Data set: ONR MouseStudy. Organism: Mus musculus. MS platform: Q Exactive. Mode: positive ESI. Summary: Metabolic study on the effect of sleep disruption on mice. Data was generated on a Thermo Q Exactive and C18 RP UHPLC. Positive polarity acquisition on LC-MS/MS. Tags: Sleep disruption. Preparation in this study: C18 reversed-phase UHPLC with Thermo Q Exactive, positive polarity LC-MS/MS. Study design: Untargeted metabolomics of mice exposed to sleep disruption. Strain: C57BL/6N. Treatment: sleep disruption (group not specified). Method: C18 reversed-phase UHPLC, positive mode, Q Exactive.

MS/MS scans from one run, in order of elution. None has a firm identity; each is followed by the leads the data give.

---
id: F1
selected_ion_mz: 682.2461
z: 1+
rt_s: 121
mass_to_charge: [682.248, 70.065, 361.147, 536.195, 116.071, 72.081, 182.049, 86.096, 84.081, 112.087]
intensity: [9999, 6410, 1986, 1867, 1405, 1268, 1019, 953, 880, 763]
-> Low-mass fragments fit 116.071 C5H10NO2+, 112.087 C5H10N3+, 86.096 C5H12N+, 84.081 C5H10N+, 72.081 C4H10N+, 70.065 C4H8N+.

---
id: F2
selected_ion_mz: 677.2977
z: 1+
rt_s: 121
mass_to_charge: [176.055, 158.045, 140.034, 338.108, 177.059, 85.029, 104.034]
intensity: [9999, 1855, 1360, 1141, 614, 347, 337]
assignment: ["C6H10NO5+", "C6H8NO4+", "C6H6NO3+", "C12H20NO10+", null, null, null]
-> Ion formula probably C26H49N2O18+. Another ion of the same compound would help confirm this.

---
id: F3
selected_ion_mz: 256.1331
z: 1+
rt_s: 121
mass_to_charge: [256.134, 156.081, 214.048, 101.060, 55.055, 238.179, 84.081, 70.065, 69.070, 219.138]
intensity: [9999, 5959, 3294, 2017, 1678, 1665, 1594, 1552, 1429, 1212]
assignment: ["C16H18NO2+ (precursor)", "C11H10N+", null, "C5H9O2+", "C4H7+", null, "C5H10N+", "C4H8N+", "C5H9+", null]
-> Likely formula C16H18NO2 ([M]+, ion C16H18NO2+).
Ranked candidates for C16H18NO2 [M]+: O=C(O)CCCC[n+]1ccc(-c2ccccc2)cc1 (in silico) (0.20) | not listed (0.80)

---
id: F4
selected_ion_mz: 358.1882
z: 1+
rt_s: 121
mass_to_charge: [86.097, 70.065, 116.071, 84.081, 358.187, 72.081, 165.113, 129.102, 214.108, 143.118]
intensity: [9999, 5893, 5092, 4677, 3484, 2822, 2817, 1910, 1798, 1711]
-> Low-mass fragments fit 116.071 C5H10NO2+, 86.097 C5H12N+, 84.081 C5H10N+, 72.081 C4H10N+, 70.065 C4H8N+.

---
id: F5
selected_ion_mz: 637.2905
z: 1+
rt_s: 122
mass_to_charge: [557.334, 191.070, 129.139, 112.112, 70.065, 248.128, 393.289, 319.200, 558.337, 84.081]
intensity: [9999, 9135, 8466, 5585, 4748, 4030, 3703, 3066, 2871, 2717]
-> Neutral losses: SO3 to 557.334. Low-mass fragments fit 129.139 C7H17N2+, 112.112 C7H14N+, 84.081 C5H10N+, 70.065 C4H8N+.

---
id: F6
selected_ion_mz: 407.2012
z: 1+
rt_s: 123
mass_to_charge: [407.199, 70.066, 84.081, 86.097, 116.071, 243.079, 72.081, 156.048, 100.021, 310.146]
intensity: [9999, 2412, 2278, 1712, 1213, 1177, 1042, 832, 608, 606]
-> Low-mass fragments fit 116.071 C5H10NO2+, 86.097 C5H12N+, 84.081 C5H10N+, 72.081 C4H10N+, 70.066 C4H8N+.

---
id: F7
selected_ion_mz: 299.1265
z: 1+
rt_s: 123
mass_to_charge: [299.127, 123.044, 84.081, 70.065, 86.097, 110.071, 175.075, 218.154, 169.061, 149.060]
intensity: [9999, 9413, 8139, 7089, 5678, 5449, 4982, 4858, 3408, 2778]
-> Low-mass fragments fit 86.097 C5H12N+, 84.081 C5H10N+, 70.065 C4H8N+.

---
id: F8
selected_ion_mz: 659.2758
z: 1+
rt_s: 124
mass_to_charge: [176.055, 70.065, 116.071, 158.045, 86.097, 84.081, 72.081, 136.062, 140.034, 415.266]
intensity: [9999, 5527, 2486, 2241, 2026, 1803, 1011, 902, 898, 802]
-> Low-mass fragments fit 140.034 C6H6NO3+, 116.071 C5H10NO2+, 86.097 C5H12N+, 84.081 C5H10N+, 72.081 C4H10N+, 70.065 C4H8N+.
